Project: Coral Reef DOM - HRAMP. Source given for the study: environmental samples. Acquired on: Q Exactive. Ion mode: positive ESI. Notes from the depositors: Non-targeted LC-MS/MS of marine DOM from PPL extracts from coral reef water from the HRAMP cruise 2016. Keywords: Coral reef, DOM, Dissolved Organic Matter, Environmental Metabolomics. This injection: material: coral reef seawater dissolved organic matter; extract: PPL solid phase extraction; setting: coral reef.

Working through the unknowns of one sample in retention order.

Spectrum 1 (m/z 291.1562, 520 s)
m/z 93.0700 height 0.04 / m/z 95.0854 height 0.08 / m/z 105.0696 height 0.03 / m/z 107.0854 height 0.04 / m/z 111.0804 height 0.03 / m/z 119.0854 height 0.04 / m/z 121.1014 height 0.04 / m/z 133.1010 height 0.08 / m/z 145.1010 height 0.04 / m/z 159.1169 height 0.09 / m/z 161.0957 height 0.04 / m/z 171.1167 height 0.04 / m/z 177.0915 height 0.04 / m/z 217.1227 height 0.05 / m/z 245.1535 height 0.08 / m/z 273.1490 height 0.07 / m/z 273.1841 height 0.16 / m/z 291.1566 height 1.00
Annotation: Fragments with one fitting formula: 133.1010 C10H13+, 121.1014 C9H13+, 119.0854 C9H11+, 111.0804 C7H11O+, 107.0854 C8H11+, 105.0696 C8H9+, 95.0854 C7H11+, 93.0700 C7H9+.

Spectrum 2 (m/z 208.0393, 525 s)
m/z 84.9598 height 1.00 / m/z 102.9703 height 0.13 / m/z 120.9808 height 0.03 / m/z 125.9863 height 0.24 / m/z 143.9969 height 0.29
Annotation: Probably not a sample metabolite as such: calcium adduct ion, CaC7H10N3O2+.

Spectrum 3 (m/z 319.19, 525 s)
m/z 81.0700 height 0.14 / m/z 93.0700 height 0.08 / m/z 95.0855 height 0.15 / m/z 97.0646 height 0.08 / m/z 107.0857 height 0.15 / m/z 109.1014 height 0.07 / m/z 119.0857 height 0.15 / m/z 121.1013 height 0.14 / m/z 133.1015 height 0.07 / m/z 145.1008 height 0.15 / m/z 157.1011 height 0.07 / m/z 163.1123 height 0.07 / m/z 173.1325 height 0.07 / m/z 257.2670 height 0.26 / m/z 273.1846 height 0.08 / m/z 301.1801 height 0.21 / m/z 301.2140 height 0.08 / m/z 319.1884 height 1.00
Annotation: Fragments with one fitting formula: 173.1325 C13H17+, 163.1123 C11H15O+, 157.1011 C12H13+, 145.1008 C11H13+, 133.1015 C10H13+, 121.1013 C9H13+, 119.0857 C9H11+, 109.1014 C8H13+, 107.0857 C8H11+, 95.0855 C7H11+, 93.0700 C7H9+, 81.0700 C6H9+.

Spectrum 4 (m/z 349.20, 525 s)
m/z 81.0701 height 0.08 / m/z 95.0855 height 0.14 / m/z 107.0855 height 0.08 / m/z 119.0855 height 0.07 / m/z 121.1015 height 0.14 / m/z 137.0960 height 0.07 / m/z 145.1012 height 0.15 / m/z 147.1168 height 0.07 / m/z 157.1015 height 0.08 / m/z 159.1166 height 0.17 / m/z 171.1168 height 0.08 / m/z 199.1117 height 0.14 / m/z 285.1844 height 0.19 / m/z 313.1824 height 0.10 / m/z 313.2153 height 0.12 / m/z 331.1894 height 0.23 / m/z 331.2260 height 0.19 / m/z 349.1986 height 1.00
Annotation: Fragments with one fitting formula: 171.1168 C13H15+, 159.1166 C12H15+, 157.1015 C12H13+, 147.1168 C11H15+, 145.1012 C11H13+, 137.0960 C9H13O+, 121.1015 C9H13+, 119.0855 C9H11+, 107.0855 C8H11+, 95.0855 C7H11+, 81.0701 C6H9+.

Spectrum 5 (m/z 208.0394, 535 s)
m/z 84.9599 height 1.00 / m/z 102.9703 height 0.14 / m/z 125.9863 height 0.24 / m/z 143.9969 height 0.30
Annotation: Probably not a sample metabolite as such: calcium adduct ion, CaC7H10N3O2+.

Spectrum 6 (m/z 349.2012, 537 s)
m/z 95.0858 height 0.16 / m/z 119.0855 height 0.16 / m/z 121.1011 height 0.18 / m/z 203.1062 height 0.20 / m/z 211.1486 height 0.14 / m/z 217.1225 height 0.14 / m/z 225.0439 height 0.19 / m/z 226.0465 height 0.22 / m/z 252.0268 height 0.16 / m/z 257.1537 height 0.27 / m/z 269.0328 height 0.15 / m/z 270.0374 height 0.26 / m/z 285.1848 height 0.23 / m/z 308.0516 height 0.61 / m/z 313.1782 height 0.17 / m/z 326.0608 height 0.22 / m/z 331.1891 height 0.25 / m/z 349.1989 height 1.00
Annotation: Fragments with one fitting formula: 121.1011 C9H13+, 119.0855 C9H11+, 95.0858 C7H11+.

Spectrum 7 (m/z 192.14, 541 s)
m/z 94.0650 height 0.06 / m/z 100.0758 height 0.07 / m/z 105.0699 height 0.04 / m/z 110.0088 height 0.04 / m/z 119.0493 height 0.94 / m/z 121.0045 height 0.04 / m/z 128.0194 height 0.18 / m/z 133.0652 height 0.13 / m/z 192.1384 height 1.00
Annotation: Fragments with one fitting formula: 100.0758 C5H10NO+, 94.0650 C6H8N+.

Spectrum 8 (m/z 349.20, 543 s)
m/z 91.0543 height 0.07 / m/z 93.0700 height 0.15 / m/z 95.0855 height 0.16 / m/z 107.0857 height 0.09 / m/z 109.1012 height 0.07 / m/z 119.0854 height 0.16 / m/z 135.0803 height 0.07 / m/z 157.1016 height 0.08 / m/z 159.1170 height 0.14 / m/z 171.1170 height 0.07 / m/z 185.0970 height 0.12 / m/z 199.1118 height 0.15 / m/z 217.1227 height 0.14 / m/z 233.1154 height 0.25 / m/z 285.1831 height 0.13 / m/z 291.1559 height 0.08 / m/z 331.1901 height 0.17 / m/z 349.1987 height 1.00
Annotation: Fragments with one fitting formula: 171.1170 C13H15+, 159.1170 C12H15+, 157.1016 C12H13+, 119.0854 C9H11+, 109.1012 C8H13+, 107.0857 C8H11+, 95.0855 C7H11+, 93.0700 C7H9+, 91.0543 C7H7+.

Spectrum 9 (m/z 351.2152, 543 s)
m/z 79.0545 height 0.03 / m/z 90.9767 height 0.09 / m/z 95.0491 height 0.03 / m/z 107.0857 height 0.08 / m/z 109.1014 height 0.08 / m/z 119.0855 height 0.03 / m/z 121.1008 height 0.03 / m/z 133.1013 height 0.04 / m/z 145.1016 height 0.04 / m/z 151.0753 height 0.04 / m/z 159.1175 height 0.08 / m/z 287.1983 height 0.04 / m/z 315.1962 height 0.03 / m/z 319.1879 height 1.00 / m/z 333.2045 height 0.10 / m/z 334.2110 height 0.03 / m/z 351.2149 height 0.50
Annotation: Fragments with one fitting formula: 159.1175 C12H15+, 109.1014 C8H13+, 107.0857 C8H11+.

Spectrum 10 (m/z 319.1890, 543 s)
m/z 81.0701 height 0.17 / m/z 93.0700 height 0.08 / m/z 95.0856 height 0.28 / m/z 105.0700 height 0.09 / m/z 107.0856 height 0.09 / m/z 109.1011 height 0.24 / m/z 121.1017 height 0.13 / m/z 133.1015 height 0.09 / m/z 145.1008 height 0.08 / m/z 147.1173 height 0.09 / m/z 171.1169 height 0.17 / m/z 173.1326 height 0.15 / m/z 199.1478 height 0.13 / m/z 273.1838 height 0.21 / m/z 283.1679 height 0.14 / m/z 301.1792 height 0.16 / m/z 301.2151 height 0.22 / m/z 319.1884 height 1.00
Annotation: Fragments with one fitting formula: 173.1326 C13H17+, 171.1169 C13H15+, 147.1173 C11H15+, 145.1008 C11H13+, 133.1015 C10H13+, 121.1017 C9H13+, 109.1011 C8H13+, 107.0856 C8H11+, 105.0700 C8H9+, 95.0856 C7H11+, 93.0700 C7H9+, 81.0701 C6H9+.

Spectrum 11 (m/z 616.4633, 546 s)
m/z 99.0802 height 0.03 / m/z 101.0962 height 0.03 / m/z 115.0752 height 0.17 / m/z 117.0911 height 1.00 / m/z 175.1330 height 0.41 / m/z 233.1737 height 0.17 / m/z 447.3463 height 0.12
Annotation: Fragments with one fitting formula: 117.0911 C6H13O2+, 115.0752 C6H11O2+.

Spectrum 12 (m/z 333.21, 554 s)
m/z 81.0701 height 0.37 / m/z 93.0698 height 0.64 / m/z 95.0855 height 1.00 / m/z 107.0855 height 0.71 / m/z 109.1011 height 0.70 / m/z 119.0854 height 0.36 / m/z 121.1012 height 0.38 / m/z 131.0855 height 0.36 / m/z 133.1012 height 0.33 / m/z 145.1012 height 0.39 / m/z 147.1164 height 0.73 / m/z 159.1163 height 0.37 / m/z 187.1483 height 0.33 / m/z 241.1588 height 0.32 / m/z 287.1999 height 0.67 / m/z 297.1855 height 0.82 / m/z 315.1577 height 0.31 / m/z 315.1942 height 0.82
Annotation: Fragments with one fitting formula: 159.1163 C12H15+, 147.1164 C11H15+, 145.1012 C11H13+, 133.1012 C10H13+, 131.0855 C10H11+, 121.1012 C9H13+, 119.0854 C9H11+, 109.1011 C8H13+, 107.0855 C8H11+, 95.0855 C7H11+, 93.0698 C7H9+, 81.0701 C6H9+.

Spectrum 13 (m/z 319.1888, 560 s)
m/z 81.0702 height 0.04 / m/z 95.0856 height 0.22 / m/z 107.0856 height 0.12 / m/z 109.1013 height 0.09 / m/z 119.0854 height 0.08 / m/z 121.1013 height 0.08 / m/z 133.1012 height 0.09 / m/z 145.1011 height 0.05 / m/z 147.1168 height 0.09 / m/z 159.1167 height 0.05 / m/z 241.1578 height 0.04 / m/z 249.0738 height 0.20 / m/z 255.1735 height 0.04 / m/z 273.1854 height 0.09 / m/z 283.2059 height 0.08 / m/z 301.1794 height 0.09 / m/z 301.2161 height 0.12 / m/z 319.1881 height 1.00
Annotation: Fragments with one fitting formula: 159.1167 C12H15+, 147.1168 C11H15+, 145.1011 C11H13+, 133.1012 C10H13+, 121.1013 C9H13+, 119.0854 C9H11+, 109.1013 C8H13+, 107.0856 C8H11+, 95.0856 C7H11+, 81.0702 C6H9+.

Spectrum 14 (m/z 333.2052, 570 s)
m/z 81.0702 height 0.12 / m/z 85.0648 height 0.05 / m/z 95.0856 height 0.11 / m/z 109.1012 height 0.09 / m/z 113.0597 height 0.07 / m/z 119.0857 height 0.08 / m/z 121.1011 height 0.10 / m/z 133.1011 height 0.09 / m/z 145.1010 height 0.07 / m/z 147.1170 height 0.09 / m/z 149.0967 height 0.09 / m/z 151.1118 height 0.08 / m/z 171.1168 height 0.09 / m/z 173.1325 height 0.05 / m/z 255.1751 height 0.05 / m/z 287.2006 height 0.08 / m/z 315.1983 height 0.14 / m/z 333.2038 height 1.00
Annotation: Fragments with one fitting formula: 173.1325 C13H17+, 171.1168 C13H15+, 151.1118 C10H15O+, 149.0967 C10H13O+, 147.1170 C11H15+, 145.1010 C11H13+, 133.1011 C10H13+, 121.1011 C9H13+, 119.0857 C9H11+, 113.0597 C6H9O2+, 109.1012 C8H13+, 95.0856 C7H11+, 85.0648 C5H9O+, 81.0702 C6H9+.

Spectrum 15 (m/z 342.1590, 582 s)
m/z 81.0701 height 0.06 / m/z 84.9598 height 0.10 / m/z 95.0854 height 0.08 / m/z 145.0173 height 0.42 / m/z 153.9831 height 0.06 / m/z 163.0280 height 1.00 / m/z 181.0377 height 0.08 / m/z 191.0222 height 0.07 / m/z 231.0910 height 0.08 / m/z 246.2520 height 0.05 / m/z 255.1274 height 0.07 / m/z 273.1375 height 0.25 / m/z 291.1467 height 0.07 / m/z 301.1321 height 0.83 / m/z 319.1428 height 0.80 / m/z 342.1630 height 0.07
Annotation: Likely metal adduct ion.

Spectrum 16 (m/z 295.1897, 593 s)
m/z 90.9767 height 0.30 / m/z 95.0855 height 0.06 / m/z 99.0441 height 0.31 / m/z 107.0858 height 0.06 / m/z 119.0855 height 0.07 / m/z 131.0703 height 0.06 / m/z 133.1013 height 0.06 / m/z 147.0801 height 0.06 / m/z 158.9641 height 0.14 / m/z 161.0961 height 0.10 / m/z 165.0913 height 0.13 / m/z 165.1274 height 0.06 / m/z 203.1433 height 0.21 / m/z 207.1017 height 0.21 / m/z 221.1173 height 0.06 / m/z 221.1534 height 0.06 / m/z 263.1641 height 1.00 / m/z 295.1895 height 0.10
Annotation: Fragments with one fitting formula: 165.1274 C11H17O+, 133.1013 C10H13+, 131.0703 C6H11O3+, 119.0855 C9H11+, 107.0858 C8H11+, 99.0441 C5H7O2+, 95.0855 C7H11+.

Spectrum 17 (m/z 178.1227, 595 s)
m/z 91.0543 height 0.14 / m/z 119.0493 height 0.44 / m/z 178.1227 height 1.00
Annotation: Fragments with one fitting formula: 91.0543 C7H7+.

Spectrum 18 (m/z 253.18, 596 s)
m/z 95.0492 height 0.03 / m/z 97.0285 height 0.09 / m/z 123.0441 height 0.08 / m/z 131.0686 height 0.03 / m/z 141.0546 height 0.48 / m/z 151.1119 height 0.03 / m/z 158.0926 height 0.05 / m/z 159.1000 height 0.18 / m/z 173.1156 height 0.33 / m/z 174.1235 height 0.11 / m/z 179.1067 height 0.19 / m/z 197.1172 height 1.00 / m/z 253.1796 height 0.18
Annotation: Fragments with one fitting formula: 174.1235 C7H16N3O2+, 141.0546 C7H9O3+, 123.0441 C7H7O2+, 97.0285 C5H5O2+.

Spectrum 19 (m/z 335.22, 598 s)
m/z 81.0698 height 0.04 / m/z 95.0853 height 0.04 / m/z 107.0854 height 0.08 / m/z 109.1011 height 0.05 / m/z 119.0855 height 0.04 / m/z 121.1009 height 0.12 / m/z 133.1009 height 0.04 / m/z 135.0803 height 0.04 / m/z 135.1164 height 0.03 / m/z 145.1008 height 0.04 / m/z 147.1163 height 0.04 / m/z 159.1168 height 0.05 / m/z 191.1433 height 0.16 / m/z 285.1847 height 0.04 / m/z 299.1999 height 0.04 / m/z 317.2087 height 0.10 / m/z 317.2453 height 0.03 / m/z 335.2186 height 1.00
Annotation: Fragments with one fitting formula: 159.1168 C12H15+, 147.1163 C11H15+, 145.1008 C11H13+, 135.1164 C10H15+, 135.0803 C9H11O+, 133.1009 C10H13+, 121.1009 C9H13+, 119.0855 C9H11+, 109.1011 C8H13+, 107.0854 C8H11+, 95.0853 C7H11+, 81.0698 C6H9+.

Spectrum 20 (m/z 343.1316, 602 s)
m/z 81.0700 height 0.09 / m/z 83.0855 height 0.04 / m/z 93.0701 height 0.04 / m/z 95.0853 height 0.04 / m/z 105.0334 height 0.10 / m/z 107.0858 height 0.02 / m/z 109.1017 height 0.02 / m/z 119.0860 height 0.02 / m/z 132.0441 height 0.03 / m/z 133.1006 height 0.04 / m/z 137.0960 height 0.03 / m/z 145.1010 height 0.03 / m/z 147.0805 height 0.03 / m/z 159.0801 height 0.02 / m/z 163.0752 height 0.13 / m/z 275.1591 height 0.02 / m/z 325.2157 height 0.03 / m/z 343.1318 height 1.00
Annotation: Fragments with one fitting formula: 145.1010 C11H13+, 137.0960 C9H13O+, 133.1006 C10H13+, 119.0860 C9H11+, 109.1017 C8H13+, 107.0858 C8H11+, 95.0853 C7H11+, 93.0701 C7H9+, 83.0855 C6H11+, 81.0700 C6H9+.

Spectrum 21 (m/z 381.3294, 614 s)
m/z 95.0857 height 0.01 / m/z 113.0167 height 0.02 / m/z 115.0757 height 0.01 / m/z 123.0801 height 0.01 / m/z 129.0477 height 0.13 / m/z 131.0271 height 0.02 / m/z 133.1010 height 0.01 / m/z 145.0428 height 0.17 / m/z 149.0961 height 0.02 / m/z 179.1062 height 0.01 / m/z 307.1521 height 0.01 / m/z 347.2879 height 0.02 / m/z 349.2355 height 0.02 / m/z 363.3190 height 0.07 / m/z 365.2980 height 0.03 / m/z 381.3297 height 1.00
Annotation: Fragments with one fitting formula: 149.0961 C10H13O+.

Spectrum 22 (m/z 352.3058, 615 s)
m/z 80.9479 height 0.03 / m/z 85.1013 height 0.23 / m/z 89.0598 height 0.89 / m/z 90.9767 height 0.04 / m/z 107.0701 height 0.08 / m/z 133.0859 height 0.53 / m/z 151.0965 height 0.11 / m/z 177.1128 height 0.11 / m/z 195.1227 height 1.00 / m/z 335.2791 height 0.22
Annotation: Fragments with one fitting formula: 133.0859 C6H13O3+, 107.0701 C4H11O3+, 89.0598 C4H9O2+, 85.1013 C6H13+.

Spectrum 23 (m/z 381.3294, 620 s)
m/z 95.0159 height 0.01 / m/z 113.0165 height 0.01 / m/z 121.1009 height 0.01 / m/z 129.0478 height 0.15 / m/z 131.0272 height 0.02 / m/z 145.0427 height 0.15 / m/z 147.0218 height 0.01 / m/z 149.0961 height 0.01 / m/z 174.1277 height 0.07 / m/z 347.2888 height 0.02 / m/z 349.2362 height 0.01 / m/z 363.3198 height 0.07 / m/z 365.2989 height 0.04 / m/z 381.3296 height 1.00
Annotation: Fragments with one fitting formula: 174.1277 C12H16N+.

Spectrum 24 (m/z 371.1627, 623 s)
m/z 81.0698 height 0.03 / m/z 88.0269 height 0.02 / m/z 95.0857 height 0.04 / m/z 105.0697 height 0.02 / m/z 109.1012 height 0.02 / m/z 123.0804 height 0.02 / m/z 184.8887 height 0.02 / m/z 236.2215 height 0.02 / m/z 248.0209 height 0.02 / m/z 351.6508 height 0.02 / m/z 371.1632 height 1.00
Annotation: Likely siloxane background ion. This scan alone may not settle the call.

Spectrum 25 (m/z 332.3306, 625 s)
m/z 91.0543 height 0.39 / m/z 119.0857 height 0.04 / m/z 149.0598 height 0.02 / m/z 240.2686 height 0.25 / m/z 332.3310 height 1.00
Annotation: Fragments with one fitting formula: 119.0857 C9H11+, 91.0543 C7H7+.
